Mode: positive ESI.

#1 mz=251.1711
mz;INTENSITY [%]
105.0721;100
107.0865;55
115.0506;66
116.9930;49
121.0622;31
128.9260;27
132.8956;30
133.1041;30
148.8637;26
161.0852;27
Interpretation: Unknown. Retention time: 32.8 min.

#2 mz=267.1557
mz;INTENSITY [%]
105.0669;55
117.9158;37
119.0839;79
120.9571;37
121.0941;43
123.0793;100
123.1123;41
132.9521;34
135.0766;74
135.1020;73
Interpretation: By mass alone: 135.1020 C6H15O3+. Retention time: 31.3 min.

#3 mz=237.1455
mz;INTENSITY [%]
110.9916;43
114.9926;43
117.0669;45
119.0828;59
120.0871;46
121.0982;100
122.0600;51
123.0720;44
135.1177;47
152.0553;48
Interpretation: No confident match or formula. Retention time: 30.7 min.

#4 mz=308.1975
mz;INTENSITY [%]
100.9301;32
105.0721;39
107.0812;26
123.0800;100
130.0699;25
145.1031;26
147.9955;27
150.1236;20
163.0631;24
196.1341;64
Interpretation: By mass alone: 150.1236 C5H16N3O2+, 107.0812 C3H11N2O2+. Retention time: 31.7 min.

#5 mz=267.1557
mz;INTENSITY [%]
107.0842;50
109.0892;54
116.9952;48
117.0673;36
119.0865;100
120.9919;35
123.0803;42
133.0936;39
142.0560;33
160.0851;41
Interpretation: Unassigned. Retention time: 31.9 min.

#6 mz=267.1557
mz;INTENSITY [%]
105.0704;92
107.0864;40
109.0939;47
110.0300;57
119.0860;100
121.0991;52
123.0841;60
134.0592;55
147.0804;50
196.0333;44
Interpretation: No confident match or formula. Retention time: 32.3 min.

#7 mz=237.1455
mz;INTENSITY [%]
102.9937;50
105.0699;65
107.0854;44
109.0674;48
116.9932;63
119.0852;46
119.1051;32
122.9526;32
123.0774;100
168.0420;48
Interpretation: No annotation. Retention time: 32.5 min.

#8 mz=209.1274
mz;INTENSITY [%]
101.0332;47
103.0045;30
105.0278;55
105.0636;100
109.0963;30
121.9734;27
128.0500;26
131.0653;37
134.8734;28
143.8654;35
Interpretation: No confident match or formula. Retention time: 37.9 min.

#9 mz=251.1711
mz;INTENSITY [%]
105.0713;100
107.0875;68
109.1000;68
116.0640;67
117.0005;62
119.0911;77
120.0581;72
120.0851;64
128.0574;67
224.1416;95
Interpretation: Unknown. Retention time: 30.9 min.

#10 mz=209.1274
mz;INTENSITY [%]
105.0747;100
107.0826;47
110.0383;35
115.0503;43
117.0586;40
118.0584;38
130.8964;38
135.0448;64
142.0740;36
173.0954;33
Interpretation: By mass alone: 115.0503 C4H7N2O2+. Retention time: 31.9 min.

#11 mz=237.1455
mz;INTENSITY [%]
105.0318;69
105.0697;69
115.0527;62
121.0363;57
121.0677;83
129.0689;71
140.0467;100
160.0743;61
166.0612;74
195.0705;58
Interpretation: No confident match or formula. Retention time: 31.1 min.

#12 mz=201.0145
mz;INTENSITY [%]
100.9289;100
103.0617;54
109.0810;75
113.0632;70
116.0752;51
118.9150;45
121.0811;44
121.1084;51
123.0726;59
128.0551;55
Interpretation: Unknown. Retention time: 39.7 min.

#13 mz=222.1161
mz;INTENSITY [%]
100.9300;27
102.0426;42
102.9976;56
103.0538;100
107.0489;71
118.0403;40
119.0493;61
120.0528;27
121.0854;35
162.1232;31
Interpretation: Unassigned. Retention time: 38.2 min.

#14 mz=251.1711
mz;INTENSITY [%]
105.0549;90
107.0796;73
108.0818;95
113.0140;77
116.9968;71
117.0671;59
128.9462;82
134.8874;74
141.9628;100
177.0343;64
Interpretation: No annotation. Retention time: 37.9 min.

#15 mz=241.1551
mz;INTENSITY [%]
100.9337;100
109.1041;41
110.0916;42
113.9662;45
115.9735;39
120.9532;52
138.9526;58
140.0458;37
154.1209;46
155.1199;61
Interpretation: Tentative composition C12H21N2O3+. A better scan would help confirm this. Some main peaks are unassigned, so the spectrum may be mixed. Retention time: 39.4 min.

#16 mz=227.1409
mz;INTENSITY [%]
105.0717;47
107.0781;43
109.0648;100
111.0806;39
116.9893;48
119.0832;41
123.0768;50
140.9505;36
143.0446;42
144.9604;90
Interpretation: By mass alone: 111.0806 C7H11O+, 109.0648 C7H9O+. Retention time: 31.5 min.

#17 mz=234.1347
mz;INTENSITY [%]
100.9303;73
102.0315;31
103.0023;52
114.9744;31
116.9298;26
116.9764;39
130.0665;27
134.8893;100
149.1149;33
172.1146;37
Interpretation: By mass alone: 103.0023 C3H3O4+. Retention time: 39.6 min.

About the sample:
Listed for the study as a whole: rat, mouse
MS platform: 6530 QTOF/MS
Preparation in this study: Plasma samples from orally dosed animals analysed by LC-MS/MS on an Agilent 6530 QTOF.
Run details: time: 4 h; material: plasma
Data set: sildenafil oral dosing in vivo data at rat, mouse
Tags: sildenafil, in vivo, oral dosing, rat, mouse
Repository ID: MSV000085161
